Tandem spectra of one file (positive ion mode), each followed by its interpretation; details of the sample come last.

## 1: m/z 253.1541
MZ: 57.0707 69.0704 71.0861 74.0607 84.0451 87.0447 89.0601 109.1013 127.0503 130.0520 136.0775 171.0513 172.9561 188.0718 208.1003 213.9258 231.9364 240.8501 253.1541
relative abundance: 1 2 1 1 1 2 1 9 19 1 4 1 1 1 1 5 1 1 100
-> Small ions: 109.1013 C8H13+, 89.0601 C4H9O2+, 87.0447 C4H7O2+, 84.0451 C4H6NO+, 71.0861 C5H11+, 69.0704 C5H9+, 57.0707 C4H9+. Ranked ion formulas (unconfirmed): C13H21N2O3+ (61% of fragment height). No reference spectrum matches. Retention 1.7 min.

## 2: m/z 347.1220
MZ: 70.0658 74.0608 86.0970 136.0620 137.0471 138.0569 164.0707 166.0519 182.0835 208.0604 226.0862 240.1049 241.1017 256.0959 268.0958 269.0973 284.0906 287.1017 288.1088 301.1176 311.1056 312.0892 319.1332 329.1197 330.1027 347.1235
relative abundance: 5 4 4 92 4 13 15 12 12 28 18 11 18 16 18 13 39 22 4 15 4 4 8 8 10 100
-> Mass differences fit CH2O2 to 301.1176, C2H4O2 to 287.1017. Small ions: 70.0658 C4H8N+. No formula scored well. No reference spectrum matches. Retention 2.1 min.

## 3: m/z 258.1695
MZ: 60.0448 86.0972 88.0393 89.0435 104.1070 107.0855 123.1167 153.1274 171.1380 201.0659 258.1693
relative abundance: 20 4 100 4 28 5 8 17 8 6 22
annotation: [C2H6NO+] [C5H12N+] [C3H6NO2+] - [C5H14NO+] [C8H11+] [C9H15+] [C10H17O+] [C10H19O2+] - [precursor]
-> Best ion formula, uncertain: C13H24NO4+. Estimated probability 0.71. Retention 1.8 min.

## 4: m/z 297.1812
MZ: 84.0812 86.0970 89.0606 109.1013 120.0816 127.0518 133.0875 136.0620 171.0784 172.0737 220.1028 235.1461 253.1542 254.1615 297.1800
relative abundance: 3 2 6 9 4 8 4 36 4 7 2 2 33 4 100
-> Small ions: 120.0816 C8H10N+, 109.1013 C8H13+, 89.0606 C4H9O2+, 86.0970 C5H12N+, 84.0812 C5H10N+. Ranked ion formulas (unconfirmed): C15H25N2O4+ (77% of fragment height). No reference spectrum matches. Retention 1.9 min.

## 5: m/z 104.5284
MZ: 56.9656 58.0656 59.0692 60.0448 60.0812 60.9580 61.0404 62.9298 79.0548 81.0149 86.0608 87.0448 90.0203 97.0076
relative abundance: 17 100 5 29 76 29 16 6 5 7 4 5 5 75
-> No formula scored well. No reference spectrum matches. Retention 2.2 min.

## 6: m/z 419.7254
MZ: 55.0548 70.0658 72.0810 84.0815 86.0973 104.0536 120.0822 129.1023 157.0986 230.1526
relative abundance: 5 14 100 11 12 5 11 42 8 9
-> Small ions: 86.0973 C5H12N+, 84.0815 C5H10N+, 72.0810 C4H10N+, 70.0658 C4H8N+. No formula scored well. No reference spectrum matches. Retention 2.4 min.

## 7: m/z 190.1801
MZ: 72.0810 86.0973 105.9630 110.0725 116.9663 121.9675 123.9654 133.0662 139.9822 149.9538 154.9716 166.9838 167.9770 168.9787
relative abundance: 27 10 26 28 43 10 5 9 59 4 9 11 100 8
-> Best ion formula, uncertain: C10H24NO2+. Much of the strong signal is not assigned to this ion. Retention 2.0 min.

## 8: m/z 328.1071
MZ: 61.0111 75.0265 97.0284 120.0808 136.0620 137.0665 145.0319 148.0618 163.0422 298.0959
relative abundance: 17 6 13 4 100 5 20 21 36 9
annotation: [C2H5S+] [C3H7S+] [C5H5O2+] [C8H10N+] [C5H6N5+] - [C6H9O2S+] [C6H6N5+] [C6H11O3S+] [C11H16N5O3S+]
-> Best ion formula, uncertain: C12H18N5O4S+. Estimated probability 0.54. Retention 1.8 min.
Structure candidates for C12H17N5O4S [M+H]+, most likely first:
0.34 Nc1ncnc2c1ncn2C1OC(CSCCO)C(O)C1O
0.03 Nc1ncnc2c1ncn2C1OC(CO)C(O)C1OCCS
0.63 not listed

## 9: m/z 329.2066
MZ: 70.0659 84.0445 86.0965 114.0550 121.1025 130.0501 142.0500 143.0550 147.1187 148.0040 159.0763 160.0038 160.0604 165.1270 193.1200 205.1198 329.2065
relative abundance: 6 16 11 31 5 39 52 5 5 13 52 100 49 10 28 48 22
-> Small ions: 142.0500 C6H8NO3+, 130.0501 C5H8NO3+, 114.0550 C5H8NO2+, 86.0965 C5H12N+, 84.0445 C4H6NO+, 70.0659 C4H8N+. No formula scored well. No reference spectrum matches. Retention 2.0 min.

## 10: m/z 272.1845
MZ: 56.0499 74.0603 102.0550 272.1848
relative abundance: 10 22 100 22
annotation: [C3H6N+] [C3H8NO+] [C4H8NO2+] [precursor]
-> [M+H]+ of C14H25NO4; probably 3-hydroxy-C10-homoserine lactone, CCCCCCCC(O)CC(=O)NC1CCOC1=O or a near isomer. Likely class: Carboxylic acids and derivatives. Estimated probability 0.84. Retention 2.0 min.
Structure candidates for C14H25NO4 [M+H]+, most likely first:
0.46 3-hydroxy-C10-homoserine lactone, CCCCCCCC(O)CC(=O)NC1CCOC1=O
0.07 CCCCCCC(O)CCC(=O)NC1CCOC1=O (in silico)
0.47 not listed

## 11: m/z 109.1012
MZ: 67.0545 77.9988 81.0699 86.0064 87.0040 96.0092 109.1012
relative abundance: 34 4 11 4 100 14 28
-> Ion formula C8H13+; adduct and structure open. Much of the strong signal is not assigned to this ion. Retention 2.0 min.

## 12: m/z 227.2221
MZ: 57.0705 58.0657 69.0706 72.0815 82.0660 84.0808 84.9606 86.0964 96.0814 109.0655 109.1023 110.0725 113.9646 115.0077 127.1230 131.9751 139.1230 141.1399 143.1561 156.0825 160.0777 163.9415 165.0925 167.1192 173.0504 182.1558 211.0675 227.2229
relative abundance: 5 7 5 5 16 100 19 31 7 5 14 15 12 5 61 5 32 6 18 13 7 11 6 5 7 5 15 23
annotation: [C4H9+] [C3H8N+] [C5H9+] [C4H10N+] [C5H8N+] [C5H10N+] - [C5H12N+] [C6H10N+] - [C8H13+] [C5H8N3+] - - [C7H15N2+] - [C8H15N2+] [C8H17N2+] - - - - - - - - - [precursor]
-> C12H27N4+; most likely C12H26N4 as [M+H]+. No structure assigned. This scan alone may not settle the call. Estimated probability 0.86. Retention 2.0 min.
Structure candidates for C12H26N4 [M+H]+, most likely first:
0.22 1,5,9,13-tetrazacyclohexadec-13-ene, C1=NCCCNCCCNCCCNCC1
0.05 2-[4-(1,3-diazinan-2-yl)butyl]-1,3-diazinane, C1CNC(CCCCC2NCCCN2)NC1
0.04 1,4,8,11-tetrazabicyclo[6.6.2]hexadecane, C1CNCCN2CCCNCCN(C1)CC2
0.03 1-[4-(1,3-diazinan-2-yl)butyl]-1,3-diazinane, C1CNC(CCCCN2CCCNC2)NC1
0.66 not listed

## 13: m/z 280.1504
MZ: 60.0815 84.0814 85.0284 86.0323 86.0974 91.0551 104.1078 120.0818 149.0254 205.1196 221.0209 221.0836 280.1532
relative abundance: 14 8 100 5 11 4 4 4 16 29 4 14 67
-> Mass differences fit C2H5NO2 to 205.1196. Small ions: 86.0974 C5H12N+, 85.0284 C4H5O2+, 84.0814 C5H10N+, 60.0815 C3H10N+. No formula scored well. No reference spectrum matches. Retention 1.9 min.

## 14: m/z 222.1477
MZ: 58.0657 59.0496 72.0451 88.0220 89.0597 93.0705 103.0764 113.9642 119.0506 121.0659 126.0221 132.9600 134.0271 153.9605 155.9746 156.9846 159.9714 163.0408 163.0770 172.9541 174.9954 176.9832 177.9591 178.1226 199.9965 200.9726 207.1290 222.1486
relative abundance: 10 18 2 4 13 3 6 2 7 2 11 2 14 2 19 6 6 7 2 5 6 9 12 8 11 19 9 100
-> Best ion formula, uncertain: C13H20NO2+. The call may need more than this one scan. Retention 1.8 min.

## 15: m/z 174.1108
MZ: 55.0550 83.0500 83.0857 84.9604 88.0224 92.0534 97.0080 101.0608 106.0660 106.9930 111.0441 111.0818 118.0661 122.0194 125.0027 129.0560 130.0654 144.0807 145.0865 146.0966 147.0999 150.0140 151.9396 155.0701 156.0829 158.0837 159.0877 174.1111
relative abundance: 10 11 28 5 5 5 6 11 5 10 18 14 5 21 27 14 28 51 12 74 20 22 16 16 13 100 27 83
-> Small ions: 83.0857 C6H11+. No formula scored well. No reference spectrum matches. Retention 2.4 min.

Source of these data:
Source: Mus musculus
MS platform: Q-Exactive
Preparation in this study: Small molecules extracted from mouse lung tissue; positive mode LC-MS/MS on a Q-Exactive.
Sample: method: positive mode LC-MS/MS, Q-Exactive; setting: On counter; medium: high-fat diet; time: 6 weeks; genotype: LDLR knockout; material: lung tissue; treatment: air control; latitude and longitude as deposited: 32.84 N, 117.26 W
Study: Mouse Lung Tissue Extract
Tags: Mouse, Lung
